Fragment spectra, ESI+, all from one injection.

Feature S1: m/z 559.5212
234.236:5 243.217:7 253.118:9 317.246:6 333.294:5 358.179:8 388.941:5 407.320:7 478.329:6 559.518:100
Best ion formula, uncertain: C34H68N2NaO2+. This ion alone may not settle the call. Elutes at 5.9 min.

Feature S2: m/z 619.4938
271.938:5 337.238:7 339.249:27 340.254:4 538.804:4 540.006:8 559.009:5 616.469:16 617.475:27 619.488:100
Best ion formula, uncertain: C36H68NaO6+. This ion alone may not settle the call. Elutes at 6.0 min.

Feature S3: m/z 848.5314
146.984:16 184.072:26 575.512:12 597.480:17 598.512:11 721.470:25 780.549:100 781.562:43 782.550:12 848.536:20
No formula scored well. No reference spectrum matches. Elutes at 6.0 min.

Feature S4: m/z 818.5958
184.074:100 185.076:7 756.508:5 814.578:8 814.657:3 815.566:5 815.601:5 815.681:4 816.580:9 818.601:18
Likely the lipid PC 36:2;O2 (C44H84NO10P, [M+H]+). A better scan would help confirm this. Elutes at 6.0 min.

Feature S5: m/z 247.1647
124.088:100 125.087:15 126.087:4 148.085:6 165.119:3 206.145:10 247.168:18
Best ion formula, uncertain: C12H19N6+. A better scan would help confirm this. Elutes at 6.0 min.
Fragment ions: 247.168 C12H19N6+ precursor; 148.085 C8H10N3+ (loss of C4H9N3); 124.088 C6H10N3+ (loss of C6H9N3)

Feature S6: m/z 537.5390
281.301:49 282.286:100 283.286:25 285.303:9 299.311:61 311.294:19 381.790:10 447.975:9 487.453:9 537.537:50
Ion formula C34H69N2O2+; adduct and structure open. A better scan would help confirm this. Some main peaks are unassigned, so the spectrum may be mixed. Elutes at 6.0 min.

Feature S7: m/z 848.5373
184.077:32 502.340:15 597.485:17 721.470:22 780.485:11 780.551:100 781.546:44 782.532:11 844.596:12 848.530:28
Best ion formula, uncertain: C45H80NNaO10P+. This ion alone may not settle the call. Elutes at 6.0 min.
Fragment ions: 184.077 C12H10NO+

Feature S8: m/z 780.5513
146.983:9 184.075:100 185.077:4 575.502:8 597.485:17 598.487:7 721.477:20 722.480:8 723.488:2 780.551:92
Best ion formula, uncertain: C42H80NNaO8P+. Class: Glycerophospholipids. Elutes at 6.0 min.
Fragment ions: 780.551 C42H80NNaO8P+ precursor; 721.477 C39H71NaO8P+ (loss of C3H9N)

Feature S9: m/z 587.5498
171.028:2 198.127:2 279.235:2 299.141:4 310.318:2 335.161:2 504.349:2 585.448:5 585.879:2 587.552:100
Best ion formula, uncertain: C36H72N2NaO2+. This ion alone may not settle the call. Elutes at 6.0 min.

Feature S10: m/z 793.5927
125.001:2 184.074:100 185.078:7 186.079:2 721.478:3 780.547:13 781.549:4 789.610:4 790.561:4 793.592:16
A weak lead: PC O-38:6, C46H82NO7P, [M+H]+. The selected precursor is its M+1 isotope peak. Elutes at 6.0 min.

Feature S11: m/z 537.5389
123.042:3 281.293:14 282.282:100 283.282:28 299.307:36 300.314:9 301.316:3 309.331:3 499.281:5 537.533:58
Tentatively N-[2-(hexadecanoylamino)ethyl]hexadecanamide, CCCCCCCCCCCCCCCC(=O)NCCNC(=O)CCCCCCCCCCCCCCC or a related isomer (C34H68N2O2, [M+H]+). Elutes at 6.1 min.
Fragment ions: 537.533 C34H69N2O2+ precursor; 299.307 C18H39N2O+; 282.282 C18H36NO+; 281.293 C18H37N2+
Structure candidates for C34H68N2O2 [M+H]+, most likely first: N-[2-(hexadecanoylamino)ethyl]hexadecanamide, CCCCCCCCCCCCCCCC(=O)NCCNC(=O)CCCCCCCCCCCCCCC: 0.67; not listed: 0.33

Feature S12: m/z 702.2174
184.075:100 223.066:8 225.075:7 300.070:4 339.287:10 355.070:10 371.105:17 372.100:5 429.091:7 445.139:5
Reads as siloxane background ion. A better scan would help confirm this. Elutes at 6.1 min.

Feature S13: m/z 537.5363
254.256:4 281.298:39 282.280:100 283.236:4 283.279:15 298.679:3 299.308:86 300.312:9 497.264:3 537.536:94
Tentatively N-[2-(hexadecanoylamino)ethyl]hexadecanamide, CCCCCCCCCCCCCCCC(=O)NCCNC(=O)CCCCCCCCCCCCCCC or a related isomer (C34H68N2O2, [M+H]+). Class: Fatty Acyls. Elutes at 6.1 min.
Fragment ions: 537.536 C34H69N2O2+ precursor; 299.308 C18H39N2O+; 282.280 C18H36NO+; 281.298 C18H37N2+
Structure candidates for C34H68N2O2 [M+H]+, most likely first: N-[2-(hexadecanoylamino)ethyl]hexadecanamide, CCCCCCCCCCCCCCCC(=O)NCCNC(=O)CCCCCCCCCCCCCCC: 0.65; not listed: 0.35

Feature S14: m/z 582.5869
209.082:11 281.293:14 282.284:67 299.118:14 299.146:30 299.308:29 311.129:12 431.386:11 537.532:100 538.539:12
Tentatively N-[2-(hexadecanoylamino)ethyl]octadecanamide, CCCCCCCCCCCCCCCCCC(=O)NCCNC(=O)CCCCCCCCCCCCCCC or a related isomer (C36H72N2O2, [M+NH4]+). A better scan would help confirm this. Elutes at 6.1 min.
Fragment ions: 537.532 C34H69N2O2+ (loss of C2H7N); 299.308 C18H39N2O+; 281.293 C18H37N2+
Structure candidates for C36H72N2O2 [M+NH4]+, most likely first: N-[2-(hexadecanoylamino)ethyl]octadecanamide, CCCCCCCCCCCCCCCCCC(=O)NCCNC(=O)CCCCCCCCCCCCCCC: 0.59; not listed: 0.41

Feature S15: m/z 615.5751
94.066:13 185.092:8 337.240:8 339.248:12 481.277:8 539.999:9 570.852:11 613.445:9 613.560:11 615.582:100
Best ion formula, uncertain: C38H76N2NaO2+. This ion alone may not settle the call. Elutes at 6.1 min.

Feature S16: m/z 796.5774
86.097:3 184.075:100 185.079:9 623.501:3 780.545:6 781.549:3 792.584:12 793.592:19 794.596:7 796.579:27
Best ion formula, uncertain: C45H83NO8P+. Elutes at 6.1 min.
Fragment ions: 796.579 C45H83NO8P+ precursor; 780.545 C44H79NO8P+ (loss of CH4)

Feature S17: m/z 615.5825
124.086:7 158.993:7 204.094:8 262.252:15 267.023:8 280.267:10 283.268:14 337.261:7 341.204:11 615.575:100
Best ion formula, uncertain: C38H76N2NaO2+. This ion alone may not settle the call. Elutes at 6.1 min.

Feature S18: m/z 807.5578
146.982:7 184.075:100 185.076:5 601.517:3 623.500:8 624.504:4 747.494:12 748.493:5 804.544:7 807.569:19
Likely formula C45H76NO8P ([M+NH4]+, ion C45H80N2O8P+). A better scan would help confirm this. Elutes at 6.1 min.
Fragment ions: 807.569 C45H80N2O8P+ precursor; 748.493 C42H71NO8P+ (loss of C3H9N); 747.494 C43H72O8P+ (loss of C2H8N2)

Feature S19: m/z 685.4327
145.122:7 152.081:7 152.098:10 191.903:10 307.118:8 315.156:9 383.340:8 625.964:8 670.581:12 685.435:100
Best ion formula, uncertain: C42H63NaO4P+. This ion alone may not settle the call. Elutes at 6.1 min.

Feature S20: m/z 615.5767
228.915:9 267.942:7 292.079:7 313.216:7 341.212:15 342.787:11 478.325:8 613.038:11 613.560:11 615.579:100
Best ion formula, uncertain: C38H76N2NaO2+. This ion alone may not settle the call. Elutes at 6.1 min.

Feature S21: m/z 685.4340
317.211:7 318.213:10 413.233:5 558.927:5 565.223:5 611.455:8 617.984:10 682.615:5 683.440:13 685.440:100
Ion formula C42H63NaO4P+; adduct and structure open. This ion alone may not settle the call. Elutes at 6.2 min.

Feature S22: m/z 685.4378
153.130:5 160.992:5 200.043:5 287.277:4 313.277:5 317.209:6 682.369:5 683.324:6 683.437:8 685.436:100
Best ion formula, uncertain: C42H63NaO4P+. This ion alone may not settle the call. Elutes at 6.2 min.

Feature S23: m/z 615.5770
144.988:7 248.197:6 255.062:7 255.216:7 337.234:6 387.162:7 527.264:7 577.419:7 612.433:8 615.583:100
Best ion formula, uncertain: C38H76N2NaO2+. This ion alone may not settle the call. Elutes at 6.2 min.

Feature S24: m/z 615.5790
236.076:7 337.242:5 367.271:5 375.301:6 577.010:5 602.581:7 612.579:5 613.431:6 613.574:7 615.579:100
Best ion formula, uncertain: C38H76N2NaO2+. This ion alone may not settle the call. Elutes at 6.2 min.

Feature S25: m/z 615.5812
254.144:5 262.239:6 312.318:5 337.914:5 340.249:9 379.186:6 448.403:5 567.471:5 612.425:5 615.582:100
Best ion formula, uncertain: C38H76N2NaO2+. This ion alone may not settle the call. Elutes at 6.2 min.

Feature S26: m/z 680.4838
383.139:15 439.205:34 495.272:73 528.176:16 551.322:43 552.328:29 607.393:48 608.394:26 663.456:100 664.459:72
Best ion formula, uncertain: C42H67NO4P+. Class: Organic phosphoric acids and derivatives. Elutes at 6.3 min.
Fragment ions: 663.456 C42H64O4P+ (loss of NH3); 608.394 C37H55NO4P+ (loss of C5H12); 607.393 C38H56O4P+ (loss of C4H11N); 552.328 C33H47NO4P+ (loss of C9H20); 439.205 C26H32O4P+; 383.139 C22H24O4P+

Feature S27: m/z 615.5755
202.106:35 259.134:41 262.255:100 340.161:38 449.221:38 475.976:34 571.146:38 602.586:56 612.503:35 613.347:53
Best ion formula, uncertain: C38H76N2NaO2+. This ion alone may not settle the call. Elutes at 6.3 min.

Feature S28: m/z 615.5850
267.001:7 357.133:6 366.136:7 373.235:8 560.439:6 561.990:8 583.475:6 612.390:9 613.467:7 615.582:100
Best ion formula, uncertain: C38H76N2NaO2+. This ion alone may not settle the call. Elutes at 6.4 min.

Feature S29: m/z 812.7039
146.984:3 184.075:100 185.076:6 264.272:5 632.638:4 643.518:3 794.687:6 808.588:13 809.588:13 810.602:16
No formula scored well. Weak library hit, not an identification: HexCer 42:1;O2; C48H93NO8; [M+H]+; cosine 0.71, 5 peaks. Elutes at 6.4 min.

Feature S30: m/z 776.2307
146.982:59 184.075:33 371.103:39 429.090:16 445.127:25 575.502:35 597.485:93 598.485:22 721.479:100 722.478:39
Reads as siloxane background ion. A better scan would help confirm this. Elutes at 6.4 min.

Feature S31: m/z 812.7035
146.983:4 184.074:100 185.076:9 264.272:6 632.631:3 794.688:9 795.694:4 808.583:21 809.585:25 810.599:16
No formula scored well. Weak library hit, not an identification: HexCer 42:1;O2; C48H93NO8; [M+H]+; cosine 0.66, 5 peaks. Elutes at 6.4 min.

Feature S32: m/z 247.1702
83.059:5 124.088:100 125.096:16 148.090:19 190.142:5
Best ion formula, uncertain: C16H23O2+. A better scan would help confirm this. Elutes at 6.5 min.
Fragment ions: 125.096 C8H13O+ (loss of C8H10O)

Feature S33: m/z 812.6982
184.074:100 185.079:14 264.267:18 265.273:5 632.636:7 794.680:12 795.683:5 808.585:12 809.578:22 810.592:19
Mass differences fit H2O to 794.680. No formula scored well. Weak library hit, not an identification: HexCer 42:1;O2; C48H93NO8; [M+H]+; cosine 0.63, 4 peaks. Elutes at 6.5 min.

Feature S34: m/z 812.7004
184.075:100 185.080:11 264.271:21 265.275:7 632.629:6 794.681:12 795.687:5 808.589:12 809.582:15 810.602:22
No formula scored well. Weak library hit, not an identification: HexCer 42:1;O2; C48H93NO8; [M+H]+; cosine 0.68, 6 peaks. Elutes at 6.5 min.

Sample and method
Organism or sample type: Homo sapiens
MS platform: maXis
Preparation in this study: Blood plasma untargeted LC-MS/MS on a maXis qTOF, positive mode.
Method: LC-MS/MS positive mode maXis
Time: 060 min after dosing
Material: blood plasma
Clinical group: after antibiotics
Treatment: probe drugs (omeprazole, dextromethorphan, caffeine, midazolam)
Data set: INN - Drug Metabolism Blood
